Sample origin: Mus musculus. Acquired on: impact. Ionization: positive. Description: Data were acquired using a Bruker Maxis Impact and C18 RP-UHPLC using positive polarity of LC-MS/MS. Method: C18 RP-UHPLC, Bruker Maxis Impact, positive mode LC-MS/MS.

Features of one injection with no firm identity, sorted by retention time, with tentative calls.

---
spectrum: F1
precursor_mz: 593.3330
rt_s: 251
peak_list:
- [343.165, 100, "C19H23N2O4+"]
- [344.170, 36]
- [345.175, 9]
- [466.234, 7, "C31H32NO3+"]
- [467.239, 5, "C28H35O6+"]
- [468.251, 6, "C31H34NO3+"]
- [469.257, 3]
- [470.262, 7, "C26H36N3O5+"]
- [552.228, 19]
- [553.233, 6]
- [554.249, 6]
- [570.242, 4]
- [591.316, 18]
- [593.334, 7, "C33H45N4O6+ precursor"]
Interpretation: C33H45N4O6+; most likely C33H44N4O6 as [M+H]+. No structure assigned. Likely class: Tetrapyrroles and derivatives.
Possible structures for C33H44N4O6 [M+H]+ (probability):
- CCC1=C(C)C(=O)NC1CC1=NC(=Cc2[nH]c(CC3NC(=O)C(CC)C3C)c(C)c2CCC(=O)O)C(CCC(=O)O)=C1C (in silico) 12%
- CCC=C(C)C(Cc1[nH]c(C=C2N=C(CC3NC(=O)C(C)=C3CC)C(C)=C2CCC(=O)O)c(CCC(=O)O)c1C)NC=O 4%
- not listed 84%

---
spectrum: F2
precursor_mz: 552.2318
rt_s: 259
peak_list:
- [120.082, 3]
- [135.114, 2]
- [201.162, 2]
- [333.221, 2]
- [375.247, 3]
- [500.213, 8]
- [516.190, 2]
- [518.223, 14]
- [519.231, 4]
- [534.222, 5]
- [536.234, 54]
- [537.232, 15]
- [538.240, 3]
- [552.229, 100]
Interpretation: Tentative formulas, best first: C25H40NNaO9P+ (score 0.46, explains 71%). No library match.

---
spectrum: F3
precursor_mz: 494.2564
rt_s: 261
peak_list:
- [126.021, 46, "C2H8NO3S+"]
- [145.100, 12, "C11H13+"]
- [159.116, 13, "C12H15+"]
- [185.132, 14, "C14H17+"]
- [199.147, 25, "C15H19+"]
- [208.062, 28, "C7H14NO4S+"]
- [209.131, 26, "C16H17+"]
- [211.147, 12, "C16H19+"]
- [213.164, 23, "C16H21+"]
- [227.143, 32, "C16H19O+"]
- [227.177, 17, "C17H23+"]
- [319.240, 32, "C24H31+"]
- [337.252, 74]
- [462.267, 100]
Interpretation: Ion formula C26H40NO6S+; adduct and structure open. Likely class: Steroids and steroid derivatives. This scan alone may not settle the call.
Possible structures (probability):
- CC(CCC(=O)NCCS(=O)(=O)O)C1CCC2C3C(O)CC4=CC(=O)CCC4(C)C3CC(O)C12C as [M+H-H2O]+ (in silico) 10%
- CC(CCC(=O)NCCS(=O)(=O)O)C1CCC2C3C=CC4=CC(=O)CCC4(C)C3CC(O)C12C as [M+H]+ (in silico) 8%
- not listed 82%

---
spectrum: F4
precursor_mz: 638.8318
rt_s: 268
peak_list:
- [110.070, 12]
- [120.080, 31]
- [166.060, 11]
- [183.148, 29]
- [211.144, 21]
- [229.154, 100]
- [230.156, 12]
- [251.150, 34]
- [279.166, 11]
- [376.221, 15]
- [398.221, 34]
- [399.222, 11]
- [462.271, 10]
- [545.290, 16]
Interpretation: By mass alone: 110.070 C5H8N3+. No confident formula. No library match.

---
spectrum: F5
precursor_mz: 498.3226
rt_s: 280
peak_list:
- [126.021, 16, "C2H8NO3S+"]
- [141.016, 4]
- [151.112, 5]
- [165.090, 100, "C10H13O2+"]
- [166.092, 10]
- [167.069, 48, "C9H11O3+"]
- [168.071, 4]
- [208.062, 3]
- [321.208, 3]
- [337.253, 13, "C21H37OS+"]
- [355.260, 8, "C24H35O2+"]
- [356.262, 3]
- [380.293, 5, "C26H38NO+"]
- [480.277, 5]
Interpretation: Tentative composition C27H48NO5S+.
Possible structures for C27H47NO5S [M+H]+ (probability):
- CC(CCC(=O)NCCS(C)=O)C1CCC2C3C(O)CC4CC(O)CCC4(C)C3CC(O)C12C 55%
- not listed 45%

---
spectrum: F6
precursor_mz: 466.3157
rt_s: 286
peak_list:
- [147.116, 17, "C11H15+"]
- [158.080, 28, "C7H12NO3+"]
- [159.115, 19, "C12H15+"]
- [185.132, 15, "C14H17+"]
- [199.146, 21, "C15H19+"]
- [209.132, 22, "C16H17+"]
- [213.162, 37, "C16H21+"]
- [227.142, 33, "C16H19O+"]
- [227.179, 15, "C17H23+"]
- [319.242, 53]
- [337.252, 99, "C24H33O+"]
- [338.258, 30]
- [412.283, 100, "C26H38NO3+ (3 H2O lost)"]
- [413.288, 48]
Interpretation: Likely glycocholic acid, CC(CCC(=O)NCC(=O)O)C1CCC2C3C(O)CC4CC(O)CCC4(C)C3CC(O)C12C (C26H43NO6, [M+H]+). Likely class: Steroids and steroid derivatives.
Possible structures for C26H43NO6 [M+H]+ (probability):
- glycocholic acid, CC(CCC(=O)NCC(=O)O)C1CCC2C3C(O)CC4CC(O)CCC4(C)C3CC(O)C12C 88%
- not listed 12%

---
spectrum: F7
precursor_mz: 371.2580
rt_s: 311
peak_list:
- [119.085, 18, "C9H11+"]
- [133.100, 17, "C10H13+"]
- [145.099, 26]
- [147.116, 24, "C11H15+"]
- [157.100, 18, "C12H13+"]
- [159.116, 27, "C12H15+"]
- [185.130, 17]
- [199.147, 16, "C15H19+"]
- [211.148, 25, "C16H19+"]
- [245.152, 17, "C16H21O2+"]
- [247.169, 20, "C16H23O2+"]
- [353.248, 42]
- [355.263, 41]
- [371.258, 100, "C24H35O3+ precursor"]
Interpretation: C24H35O3+; most likely C24H38O5 as [M+H-2H2O]+. No structure assigned. Likely class: Steroids and steroid derivatives.
Possible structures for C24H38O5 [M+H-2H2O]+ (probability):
- CC(CCC(=O)O)C1CCC2C3C(=CC(O)C12C)C1(C)CCC(O)CC1CC3O 12%
- CC(CCC(=O)O)C1CCC2C3C(=O)C(O)C4CC(O)CCC4(C)C3CCC12C 10%
- CC(CCC(=O)O)C1CCC2C3C(O)C=C4CC(O)CCC4(C)C3C(O)CC12C 3%
- not listed 75%

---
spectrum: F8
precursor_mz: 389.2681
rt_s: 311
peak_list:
- [119.085, 23, "C9H11+"]
- [133.101, 27, "C10H13+"]
- [145.099, 32]
- [147.116, 52, "C11H15+"]
- [159.116, 31, "C12H15+"]
- [161.131, 46, "C12H17+"]
- [207.137, 26, "C13H19O2+"]
- [211.147, 20, "C16H19+"]
- [213.163, 39, "C16H21+"]
- [247.168, 27, "C16H23O2+"]
- [353.246, 43, "C24H33O2+ (2 H2O lost)"]
- [355.262, 100]
- [371.257, 45, "C24H35O3+ (H2O lost)"]
- [373.274, 19]
Interpretation: Ion formula C24H37O4+; adduct and structure open. Likely class: Steroids and steroid derivatives.

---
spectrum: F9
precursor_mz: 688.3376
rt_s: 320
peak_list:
- [126.022, 33, "C2H8NO3S+"]
- [151.074, 100, "C9H11O2+"]
- [152.079, 11]
- [175.074, 14, "C11H11O2+"]
- [175.110, 8]
- [189.126, 9, "C13H17O+"]
- [191.106, 11, "C12H15O2+"]
- [247.098, 10, "C11H19O4S+"]
- [362.234, 19, "C18H36NO4S+"]
- [369.279, 10, "C22H41O2S+"]
- [374.235, 24, "C19H36NO4S+"]
- [387.289, 23, "C22H43O3S+"]
- [494.293, 18]
- [512.304, 22, "C23H46NO11+"]
Interpretation: Tentative composition C33H54NO12S+.
Possible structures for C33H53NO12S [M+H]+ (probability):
- Cc1c(OC2OC(C(=O)O)C(O)C(O)C2O)cc2c(c1C)OC(C)(CCCC(C)CCCC(C)CCC(=O)NCCS(=O)(=O)O)CC2 (in silico) 11%
- not listed 89%

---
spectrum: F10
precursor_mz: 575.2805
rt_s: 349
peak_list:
- [151.075, 2]
- [181.011, 2]
- [199.019, 4, "C6H8NaO6+"]
- [264.268, 2]
- [399.250, 100]
- [400.252, 32]
- [401.257, 3]
- [417.251, 2]
- [437.193, 3]
- [438.196, 2]
- [575.281, 20, "C29H44NaO10+ precursor"]
Interpretation: Tentative composition C29H44NaO10+. This scan alone may not settle the call.

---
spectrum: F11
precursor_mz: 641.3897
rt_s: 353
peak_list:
- [149.094, 7]
- [151.074, 100, "C9H11O2+"]
- [152.077, 13]
- [175.075, 18]
- [191.104, 7, "C12H15O2+"]
- [205.121, 3]
- [217.082, 9]
- [247.095, 5, "C14H15O4+"]
- [291.084, 7, "C15H15O6+"]
- [389.308, 9]
- [390.306, 4]
- [429.334, 4]
- [447.347, 3]
- [512.350, 3]
Interpretation: Tentative composition C34H57O11+. This ion alone may not settle the call.

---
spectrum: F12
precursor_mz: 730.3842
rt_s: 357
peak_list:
- [126.020, 40, "C2H8NO3S+"]
- [151.074, 100, "C9H11O2+"]
- [175.075, 20, "C11H11O2+"]
- [175.110, 9, "C12H15O+"]
- [191.106, 21, "C12H15O2+"]
- [217.084, 13, "C13H13O3+"]
- [247.096, 15, "C14H15O4+"]
- [291.086, 16, "C12H19O6S+"]
- [404.282, 27, "C21H42NO4S+"]
- [416.280, 16, "C22H42NO4S+"]
- [429.336, 28, "C25H49O3S+"]
- [430.341, 9]
- [536.340, 14, "C26H50NO10+"]
- [554.351, 24, "C26H52NO11+"]
Interpretation: C36H60NO12S+; most likely C36H59NO12S as [M+H]+. No structure assigned.
Possible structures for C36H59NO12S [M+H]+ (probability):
- Cc1c(OC2OC(C(=O)O)C(O)C(O)C2O)cc2c(c1C)OC(C)(CCCC(C)CCCC(C)CCCC(C)C(=O)NCCS(=O)(=O)O)CC2 (in silico) 17%
- not listed 83%

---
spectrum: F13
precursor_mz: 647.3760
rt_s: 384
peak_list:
- [151.075, 8, "C9H11O2+"]
- [199.019, 1]
- [321.276, 2]
- [393.300, 1]
- [468.337, 1]
- [471.345, 100, "C30H47O4+"]
- [472.348, 29]
- [473.349, 6]
- [487.311, 1]
- [505.322, 1]
- [647.377, 20, "C34H56NaO10+ precursor"]
Interpretation: C34H56NaO10+; most likely C34H56O10 as [M+Na]+. No structure assigned.

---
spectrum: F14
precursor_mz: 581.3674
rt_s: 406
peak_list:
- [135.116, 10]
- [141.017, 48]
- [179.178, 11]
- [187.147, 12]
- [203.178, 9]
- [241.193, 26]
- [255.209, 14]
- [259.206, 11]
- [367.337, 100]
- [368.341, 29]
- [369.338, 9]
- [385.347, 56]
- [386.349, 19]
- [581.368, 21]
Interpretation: By mass alone: 135.116 C10H15+. No confident formula. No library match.

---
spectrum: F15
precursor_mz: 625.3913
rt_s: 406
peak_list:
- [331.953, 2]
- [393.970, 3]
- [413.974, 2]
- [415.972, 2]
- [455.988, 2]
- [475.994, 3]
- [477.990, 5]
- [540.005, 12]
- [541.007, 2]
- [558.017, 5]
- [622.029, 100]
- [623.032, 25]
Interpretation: Tentative composition C34H57O10+. The call may need more than this one scan. Much of the strong signal is not assigned to this ion.
